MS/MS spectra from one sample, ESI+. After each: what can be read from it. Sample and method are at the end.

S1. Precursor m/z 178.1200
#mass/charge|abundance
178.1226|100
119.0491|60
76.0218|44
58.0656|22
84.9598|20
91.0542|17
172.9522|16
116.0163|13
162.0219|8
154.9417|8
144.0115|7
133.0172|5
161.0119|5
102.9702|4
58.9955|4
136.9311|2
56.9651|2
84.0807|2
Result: Small ions: 58.0656 C3H8N+. No confident formula. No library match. Observed at 0.3 min.

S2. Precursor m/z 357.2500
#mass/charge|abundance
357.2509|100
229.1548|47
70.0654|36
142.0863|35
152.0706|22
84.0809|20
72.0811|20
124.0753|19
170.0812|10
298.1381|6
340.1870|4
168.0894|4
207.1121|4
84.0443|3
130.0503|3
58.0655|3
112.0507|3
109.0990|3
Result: Small ions: 170.0812 C8H12NO3+, 152.0706 C8H10NO2+, 142.0863 C7H12NO2+, 130.0503 C5H8NO3+, 124.0753 C7H10NO+, 112.0507 C4H6N3O+, 84.0809 C5H10N+, 84.0443 C4H6NO+, 72.0811 C4H10N+, 70.0654 C4H8N+, 58.0655 C3H8N+. Often a marker: 84.0809 (lysine or pipecolate immonium), 70.0654 (proline immonium); isomers are possible. Candidate ion formulas, none certain: C17H33N4O4+ (score 0.26, explains 84%). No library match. Observed at 0.3 min.

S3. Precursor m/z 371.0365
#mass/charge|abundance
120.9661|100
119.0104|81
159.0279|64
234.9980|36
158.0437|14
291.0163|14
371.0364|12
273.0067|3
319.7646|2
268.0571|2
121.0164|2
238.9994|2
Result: [M+Na]+ of C10H13N4O8P, probably Inosine-5'-monophosphate, O=c1nc[nH]c2c1ncn2C1OC(COP(=O)(O)O)C(O)C1O. Class: Purine nucleotides. Observed at 0.3 min.
Peak formulas, by exact mass: 371.0364: C10H13N4NaO8P+ precursor; 158.0437: C4H6N4O3+•; 119.0104: C5H4NaO2+
Possible structures for C10H13N4O8P [M+Na]+ (probability): Inosine-5'-monophosphate, O=c1nc[nH]c2c1ncn2C1OC(COP(=O)(O)O)C(O)C1O (73%); not listed (27%)

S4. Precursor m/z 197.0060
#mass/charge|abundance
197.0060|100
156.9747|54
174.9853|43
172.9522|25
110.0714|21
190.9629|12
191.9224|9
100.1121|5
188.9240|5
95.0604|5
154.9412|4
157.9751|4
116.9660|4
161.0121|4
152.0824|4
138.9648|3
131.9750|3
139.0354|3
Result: Likely inorganic or metal-containing ion. Observed at 0.3 min.

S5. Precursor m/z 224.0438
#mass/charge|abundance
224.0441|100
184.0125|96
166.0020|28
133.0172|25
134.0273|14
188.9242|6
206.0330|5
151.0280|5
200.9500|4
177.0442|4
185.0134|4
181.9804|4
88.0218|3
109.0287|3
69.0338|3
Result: Likely metal adduct ion. Observed at 0.3 min.

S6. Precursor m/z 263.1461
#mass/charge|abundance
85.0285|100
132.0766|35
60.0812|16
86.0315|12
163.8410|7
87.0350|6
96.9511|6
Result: [2M+H]+ of C4H9N3O2; best candidate, uncertain: Creatine, CN(CC(=O)O)C(=N)N. Another ion of the same compound would help confirm this. Observed at 0.3 min.
Peak formulas, by exact mass: 132.0766: C4H10N3O2+; 85.0285: C4H5O2+; 60.0812: C3H10N+

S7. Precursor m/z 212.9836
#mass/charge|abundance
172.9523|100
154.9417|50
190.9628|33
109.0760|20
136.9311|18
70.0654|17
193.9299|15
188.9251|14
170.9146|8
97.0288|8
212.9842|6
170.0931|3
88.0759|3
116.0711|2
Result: No confident formula. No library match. Observed at 0.4 min.

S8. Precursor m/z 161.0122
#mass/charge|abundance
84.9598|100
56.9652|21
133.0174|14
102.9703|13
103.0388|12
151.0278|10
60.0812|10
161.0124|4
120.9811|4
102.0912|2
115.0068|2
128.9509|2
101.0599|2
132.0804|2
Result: Reads as calcium adduct ion (CaC4H9O4+). Observed at 0.4 min.

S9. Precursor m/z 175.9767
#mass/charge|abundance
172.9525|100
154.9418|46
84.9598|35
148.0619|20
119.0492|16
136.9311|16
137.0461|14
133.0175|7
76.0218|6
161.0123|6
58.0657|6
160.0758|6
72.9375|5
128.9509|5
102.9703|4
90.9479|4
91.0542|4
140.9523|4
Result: Likely inorganic or metal-containing ion. Observed at 0.4 min.

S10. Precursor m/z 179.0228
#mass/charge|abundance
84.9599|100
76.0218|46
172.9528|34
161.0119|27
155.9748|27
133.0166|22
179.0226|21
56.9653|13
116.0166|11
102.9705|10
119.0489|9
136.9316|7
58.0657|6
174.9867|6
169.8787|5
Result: Neutral losses: H2O to 161.0119, CH2O2 to 133.0166. Small ions: 58.0657 C3H8N+. No confident formula. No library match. Observed at 0.4 min.

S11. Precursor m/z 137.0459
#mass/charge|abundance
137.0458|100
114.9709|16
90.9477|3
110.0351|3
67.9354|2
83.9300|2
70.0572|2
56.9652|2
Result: Ion formula probably C5H5N4O+. Observed at 0.8 min.

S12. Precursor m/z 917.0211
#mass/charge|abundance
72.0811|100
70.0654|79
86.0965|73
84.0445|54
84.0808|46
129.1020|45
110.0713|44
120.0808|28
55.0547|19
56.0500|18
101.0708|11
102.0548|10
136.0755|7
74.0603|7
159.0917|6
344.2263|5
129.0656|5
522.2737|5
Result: Small ions: 159.0917 C10H11N2+, 136.0755 C8H10NO+, 129.1020 C6H13N2O+, 129.0656 C5H9N2O2+, 120.0808 C8H10N+, 110.0713 C5H8N3+, 102.0548 C4H8NO2+, 101.0708 C4H9N2O+, 86.0965 C5H12N+, 84.0808 C5H10N+, 84.0445 C4H6NO+, 74.0603 C3H8NO+, 72.0811 C4H10N+, 70.0654 C4H8N+, 56.0500 C3H6N+, 55.0547 C4H7+. Often a marker: 120.0808 (phenylalanine immonium), 110.0713 (histidine immonium), 86.0965 (leucine or isoleucine immonium); isomers are possible. No confident formula. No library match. Observed at 4.4 min.

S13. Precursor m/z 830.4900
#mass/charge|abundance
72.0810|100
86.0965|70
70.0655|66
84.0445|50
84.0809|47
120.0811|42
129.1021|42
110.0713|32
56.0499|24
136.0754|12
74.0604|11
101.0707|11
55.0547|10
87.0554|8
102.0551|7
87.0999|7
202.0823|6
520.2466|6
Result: Small ions: 136.0754 C8H10NO+, 129.1021 C6H13N2O+, 120.0811 C8H10N+, 110.0713 C5H8N3+, 102.0551 C4H8NO2+, 101.0707 C4H9N2O+, 87.0554 C3H7N2O+, 86.0965 C5H12N+, 84.0809 C5H10N+, 84.0445 C4H6NO+, 74.0604 C3H8NO+, 72.0810 C4H10N+, 70.0655 C4H8N+, 56.0499 C3H6N+, 55.0547 C4H7+. Often a marker: 120.0811 (phenylalanine immonium), 110.0713 (histidine immonium), 86.0965 (leucine or isoleucine immonium); isomers are possible. No confident formula. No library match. Observed at 4.4 min.

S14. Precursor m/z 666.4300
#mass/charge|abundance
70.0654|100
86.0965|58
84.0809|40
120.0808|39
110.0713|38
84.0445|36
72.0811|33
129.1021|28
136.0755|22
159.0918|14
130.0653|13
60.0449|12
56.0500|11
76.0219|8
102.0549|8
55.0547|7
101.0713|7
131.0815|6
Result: Candidate ion formulas, none certain: C33H61N3NaO9+ (score 0.74, explains 97%). If right, neutral C33H61N3O9, [M+Na]+. If C33H61N3NaO9+: assigned ions: 159.0918 C10H11N2+, 136.0755 C8H10NO+, 131.0815 C5H11N2O2+, 130.0653 C9H8N+, 129.1021 C6H13N2O+, 120.0808 C8H10N+, 110.0713 C5H8N3+, 102.0549 C4H8NO2+, 101.0713 C4H9N2O+, 86.0965 C5H12N+, 84.0809 C5H10N+, 84.0445 C4H6NO+, 72.0811 C4H10N+, 70.0654 C4H8N+, 60.0449 C2H6NO+, 56.0500 C3H6N+, 55.0547 C4H7+. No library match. Observed at 4.5 min.

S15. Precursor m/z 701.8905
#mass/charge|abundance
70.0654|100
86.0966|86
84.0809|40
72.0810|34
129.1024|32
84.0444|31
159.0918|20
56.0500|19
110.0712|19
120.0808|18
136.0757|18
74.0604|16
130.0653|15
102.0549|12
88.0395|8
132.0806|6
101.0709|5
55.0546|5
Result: Small ions: 159.0918 C10H11N2+, 136.0757 C8H10NO+, 132.0806 C9H10N+, 130.0653 C9H8N+, 129.1024 C6H13N2O+, 120.0808 C8H10N+, 110.0712 C5H8N3+, 102.0549 C4H8NO2+, 101.0709 C4H9N2O+, 88.0395 C3H6NO2+, 86.0966 C5H12N+, 84.0809 C5H10N+, 84.0444 C4H6NO+, 74.0604 C3H8NO+, 72.0810 C4H10N+, 70.0654 C4H8N+, 56.0500 C3H6N+, 55.0546 C4H7+. Often a marker: 159.0918 (tryptophan immonium), 136.0757 (tyrosine immonium), 120.0808 (phenylalanine immonium); isomers are possible. No confident formula. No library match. Observed at 4.9 min.

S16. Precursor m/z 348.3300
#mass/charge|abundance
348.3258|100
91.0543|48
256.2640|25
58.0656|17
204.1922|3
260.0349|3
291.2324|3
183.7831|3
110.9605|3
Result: Small ions: 91.0543 C7H7+, 58.0656 C3H8N+. Often a marker: 91.0543 (benzyl or tropylium); isomers are possible. No confident formula. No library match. Observed at 5.1 min.

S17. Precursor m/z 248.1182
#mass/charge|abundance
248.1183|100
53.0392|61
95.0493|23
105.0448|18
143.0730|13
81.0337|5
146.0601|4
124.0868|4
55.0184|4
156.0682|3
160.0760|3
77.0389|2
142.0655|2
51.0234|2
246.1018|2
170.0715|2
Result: [M+H]+ of C16H13N3, probably 4-phenyldiazenylnaphthalen-1-amine, Nc1ccc(N=Nc2ccccc2)c2ccccc12. Observed at 5.5 min.
Peak formulas, by exact mass: 248.1183: C16H14N3+ precursor; 143.0730: C10H9N+•; 105.0448: C6H5N2+; 53.0392: C4H5+
Possible structures for C16H13N3 [M+H]+ (probability): 4-phenyldiazenylnaphthalen-1-amine, Nc1ccc(N=Nc2ccccc2)c2ccccc12 (72%); not listed (28%)

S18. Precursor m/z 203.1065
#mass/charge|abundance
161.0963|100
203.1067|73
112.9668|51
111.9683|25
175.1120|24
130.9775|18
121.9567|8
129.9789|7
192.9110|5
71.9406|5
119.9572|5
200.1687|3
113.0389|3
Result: Ion formula probably C13H15O2+. Observed at 6.4 min.
Peak formulas, by exact mass: 203.1067: C13H15O2+ precursor; 175.1120: C12H15O+ (loss of CO); 161.0963: C11H13O+ (loss of C2H2O)

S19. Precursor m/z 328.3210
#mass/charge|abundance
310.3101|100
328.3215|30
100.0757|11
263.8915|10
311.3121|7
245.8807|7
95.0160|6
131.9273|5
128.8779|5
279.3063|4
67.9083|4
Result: [M+H]+ of C20H41NO2; a weak lead is 12-hydroxy-N,N-dimethyloctadecanamide, CCCCCCC(O)CCCCCCCCCCC(=O)N(C)C or something close to it. Observed at 6.5 min.
Peak formulas, by exact mass: 328.3215: C20H42NO2+ precursor; 310.3101: C20H40NO+ (loss of H2O); 100.0757: C5H10NO+
Possible structures for C20H41NO2 [M+H]+ (probability): 12-hydroxy-N,N-dimethyloctadecanamide, CCCCCCC(O)CCCCCCCCCCC(=O)N(C)C (42%); not listed (58%)

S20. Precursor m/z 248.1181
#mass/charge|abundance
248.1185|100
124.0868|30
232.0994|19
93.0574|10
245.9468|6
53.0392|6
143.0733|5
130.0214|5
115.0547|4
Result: Composition C16H14N3+; not identified further. Class: Naphthalenes. Observed at 6.7 min.
Peak formulas, by exact mass: 248.1185: C16H14N3+ precursor; 232.0994: C16H12N2+•; 143.0733: C10H9N+•; 115.0547: C9H7+; 93.0574: C6H7N+•; 53.0392: C4H5+

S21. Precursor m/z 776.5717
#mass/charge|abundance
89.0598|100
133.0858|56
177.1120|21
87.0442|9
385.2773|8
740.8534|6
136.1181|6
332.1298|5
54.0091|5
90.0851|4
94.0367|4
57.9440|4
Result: Ion formula probably C38H82NO14+. Class: Organooxygen compounds. Observed at 6.9 min.
Peak formulas, by exact mass: 177.1120: C8H17O4+; 133.0858: C6H13O3+; 89.0598: C4H9O2+; 87.0442: C4H7O2+
Possible structures for C38H78O14 [M+NH4]+ (probability): CCCCCCCCCCCCOCCOCCOCCOCCOCCOCCOCCOCCOCCOCCOCCOCCOCCO (42%); not listed (58%)

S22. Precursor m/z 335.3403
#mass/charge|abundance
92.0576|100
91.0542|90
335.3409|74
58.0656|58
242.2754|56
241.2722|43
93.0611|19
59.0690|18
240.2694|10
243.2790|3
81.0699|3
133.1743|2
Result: Small ions: 91.0542 C7H7+, 58.0656 C3H8N+. Often a marker: 91.0542 (benzyl or tropylium); isomers are possible. No confident formula. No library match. Observed at 6.9 min.

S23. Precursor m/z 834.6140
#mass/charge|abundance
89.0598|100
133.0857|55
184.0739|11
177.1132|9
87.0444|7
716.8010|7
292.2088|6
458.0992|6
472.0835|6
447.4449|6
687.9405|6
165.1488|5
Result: [M+NH4]+ of C41H84O15; a weak lead is CCCCCCCCCCCCCOCCOCCOCCOCCOCCOCCOCCOCCOCCOCCOCCOCCOCCOCCO or something close to it. Observed at 7.2 min.
Peak formulas, by exact mass: 184.0739: C9H12O4+•; 133.0857: C6H13O3+; 89.0598: C4H9O2+; 87.0444: C4H7O2+
Possible structures for C41H84O15 [M+NH4]+ (probability): CCCCCCCCCCCCCOCCOCCOCCOCCOCCOCCOCCOCCOCCOCCOCCOCCOCCOCCO (66%); not listed (34%)

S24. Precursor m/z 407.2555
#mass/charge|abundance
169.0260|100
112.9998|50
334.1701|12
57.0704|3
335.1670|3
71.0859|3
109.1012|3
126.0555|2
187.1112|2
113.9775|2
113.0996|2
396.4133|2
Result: Likely formula C20H39O6P ([M+H]+, ion C20H40O6P+). Observed at 7.4 min.
Peak formulas, by exact mass: 169.0260: C4H10O5P+; 112.9998: CH6O4P+
Possible structures (probability): CCCCCCCCCCCCCCCC(=O)OCC1COP(=O)(OC)O1 as [M+H]+ (in silico) (16%); CCCCCCCCCCCCCCCC(=O)OCC(O)COP(=O)(O)OC as [M+H-H2O]+ (9%); not listed (75%)

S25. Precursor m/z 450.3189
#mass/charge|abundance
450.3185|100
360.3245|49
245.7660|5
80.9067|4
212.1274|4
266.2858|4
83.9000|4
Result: Ion formula probably C24H45NNaO5+. Observed at 7.5 min.
Peak formulas, by exact mass: 450.3185: C24H45NNaO5+ precursor; 360.3245: C22H43NNaO+ (loss of C2H2O4); 212.1274: C11H18NO3+

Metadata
Source: Mus musculus
Mass spectrometer: Q Exactive
Study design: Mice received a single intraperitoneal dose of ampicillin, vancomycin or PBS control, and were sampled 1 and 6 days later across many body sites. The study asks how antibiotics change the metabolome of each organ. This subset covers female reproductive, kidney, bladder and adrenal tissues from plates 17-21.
Run details: material: vagina; extract: methanol-water (1:1); method: C18 reverse phase, positive ESI, Q Exactive; sex: female
Project: ABX 3D Mouse Plates 17-21
Tags: Antibiotics, mouse models
Repository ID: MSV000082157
